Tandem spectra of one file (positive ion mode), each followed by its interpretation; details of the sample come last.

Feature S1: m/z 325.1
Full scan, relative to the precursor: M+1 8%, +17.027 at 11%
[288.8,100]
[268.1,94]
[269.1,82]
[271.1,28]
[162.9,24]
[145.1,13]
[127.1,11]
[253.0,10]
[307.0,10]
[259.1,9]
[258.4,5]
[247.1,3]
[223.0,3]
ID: Tentative composition C12H21O10+. The call may need more than this one scan. tR 6.6 min. Energy setting: 35.

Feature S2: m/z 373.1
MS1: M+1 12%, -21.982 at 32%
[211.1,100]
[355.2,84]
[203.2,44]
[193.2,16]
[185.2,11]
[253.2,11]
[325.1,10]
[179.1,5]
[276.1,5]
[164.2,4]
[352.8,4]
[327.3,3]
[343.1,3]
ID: Tentative composition C15H26NaO9+. The call may need more than this one scan. tR 7.2 min. Energy setting: 35.

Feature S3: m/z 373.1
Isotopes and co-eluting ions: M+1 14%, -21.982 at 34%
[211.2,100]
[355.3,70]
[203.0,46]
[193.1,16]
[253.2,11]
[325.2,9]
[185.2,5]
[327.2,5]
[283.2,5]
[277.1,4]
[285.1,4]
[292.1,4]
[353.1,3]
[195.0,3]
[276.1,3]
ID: Tentative composition C15H26NaO9+. The call may need more than this one scan. tR 7.2 min. Energy setting: 35.

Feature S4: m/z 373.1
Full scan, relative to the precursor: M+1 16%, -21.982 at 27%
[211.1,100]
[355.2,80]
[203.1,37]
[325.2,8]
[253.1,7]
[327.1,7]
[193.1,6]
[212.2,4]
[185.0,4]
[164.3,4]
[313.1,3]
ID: Tentative composition C15H26NaO9+. The call may need more than this one scan. tR 7.3 min. Energy setting: 35.

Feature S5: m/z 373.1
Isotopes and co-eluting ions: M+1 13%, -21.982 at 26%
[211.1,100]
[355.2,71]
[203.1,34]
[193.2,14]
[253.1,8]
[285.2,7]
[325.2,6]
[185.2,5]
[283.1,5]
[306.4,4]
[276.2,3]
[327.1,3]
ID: Tentative composition C15H26NaO9+. The call may need more than this one scan. (p = 0.72). tR 7.3 min. Energy setting: 35.
Candidates for C15H26O9 [M+Na]+, with the chance of each: CCCCCCOC1OC(COC(=O)CC(=O)O)C(O)C(O)C1O (in silico) (0.12) | not listed (0.88)

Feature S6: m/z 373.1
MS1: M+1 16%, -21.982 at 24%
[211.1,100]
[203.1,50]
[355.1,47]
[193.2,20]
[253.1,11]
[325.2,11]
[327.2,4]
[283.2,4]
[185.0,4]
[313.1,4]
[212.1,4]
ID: Tentative composition C15H26NaO9+. The call may need more than this one scan. tR 7.4 min. Energy setting: 35.

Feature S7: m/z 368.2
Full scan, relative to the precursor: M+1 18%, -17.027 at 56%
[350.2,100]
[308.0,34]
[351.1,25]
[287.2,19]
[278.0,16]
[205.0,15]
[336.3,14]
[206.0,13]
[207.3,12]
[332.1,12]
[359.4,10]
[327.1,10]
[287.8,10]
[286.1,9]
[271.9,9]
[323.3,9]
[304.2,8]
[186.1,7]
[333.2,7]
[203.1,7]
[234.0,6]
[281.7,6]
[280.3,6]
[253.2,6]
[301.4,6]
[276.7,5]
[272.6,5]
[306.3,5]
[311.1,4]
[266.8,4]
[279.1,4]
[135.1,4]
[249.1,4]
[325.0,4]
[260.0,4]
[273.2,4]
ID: Tentative composition C15H30NO9+. The call may need more than this one scan. tR 7.4 min. Energy setting: 35.

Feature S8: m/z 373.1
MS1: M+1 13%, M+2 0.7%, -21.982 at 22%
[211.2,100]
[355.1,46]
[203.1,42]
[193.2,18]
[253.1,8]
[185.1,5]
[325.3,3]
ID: Tentative composition C15H26NaO9+. The call may need more than this one scan. tR 7.4 min. Energy setting: 35.

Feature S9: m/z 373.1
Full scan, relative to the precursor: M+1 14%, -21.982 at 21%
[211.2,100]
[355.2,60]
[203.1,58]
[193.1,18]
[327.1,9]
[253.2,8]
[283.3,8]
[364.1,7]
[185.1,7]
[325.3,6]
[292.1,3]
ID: Tentative composition C15H26NaO9+. The call may need more than this one scan. tR 7.5 min. Energy setting: 35.

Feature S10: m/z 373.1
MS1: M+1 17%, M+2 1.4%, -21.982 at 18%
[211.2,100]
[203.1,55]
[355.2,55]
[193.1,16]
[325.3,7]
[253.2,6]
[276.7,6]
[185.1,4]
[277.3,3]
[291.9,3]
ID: Tentative composition C15H26NaO9+. The call may need more than this one scan. tR 7.5 min. Energy setting: 35.

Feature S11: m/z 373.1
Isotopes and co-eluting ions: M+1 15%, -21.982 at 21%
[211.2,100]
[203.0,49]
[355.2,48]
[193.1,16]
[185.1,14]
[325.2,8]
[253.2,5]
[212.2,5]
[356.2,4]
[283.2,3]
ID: Tentative composition C15H26NaO9+. The call may need more than this one scan. tR 7.6 min. Energy setting: 35.

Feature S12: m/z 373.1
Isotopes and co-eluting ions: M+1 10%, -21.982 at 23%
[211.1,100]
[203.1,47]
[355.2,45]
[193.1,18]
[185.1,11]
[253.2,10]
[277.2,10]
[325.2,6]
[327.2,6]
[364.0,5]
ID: Tentative composition C15H26NaO9+. The call may need more than this one scan. tR 7.6 min. Energy setting: 35.

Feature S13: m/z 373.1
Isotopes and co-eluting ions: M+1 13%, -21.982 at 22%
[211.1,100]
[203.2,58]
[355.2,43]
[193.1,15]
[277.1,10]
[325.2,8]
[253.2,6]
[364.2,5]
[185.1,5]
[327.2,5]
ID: Tentative composition C15H26NaO9+. The call may need more than this one scan. tR 7.7 min. Energy setting: 35.

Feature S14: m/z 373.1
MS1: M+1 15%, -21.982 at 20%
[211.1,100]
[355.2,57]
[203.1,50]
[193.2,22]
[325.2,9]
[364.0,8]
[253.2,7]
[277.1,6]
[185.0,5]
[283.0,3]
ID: Tentative composition C15H26NaO9+. The call may need more than this one scan. tR 7.7 min. Energy setting: 35.

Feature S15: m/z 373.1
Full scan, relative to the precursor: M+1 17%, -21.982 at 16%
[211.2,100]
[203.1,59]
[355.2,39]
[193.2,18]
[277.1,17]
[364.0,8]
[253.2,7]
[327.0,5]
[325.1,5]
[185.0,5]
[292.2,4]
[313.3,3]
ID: Tentative composition C15H26NaO9+. The call may need more than this one scan. tR 7.7 min. Energy setting: 35.

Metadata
Source given for the study: Eucommia ulmoides
Acquired on: LTQ-FT (Thermo Fisher Scientific)
Sample metadata: tissue: leaf; organism: Eucommia ulmoides; isolate: KDRI2022_SE33_EU0001
Dataset: Eucommia ulmoides leaf metabolite analysis
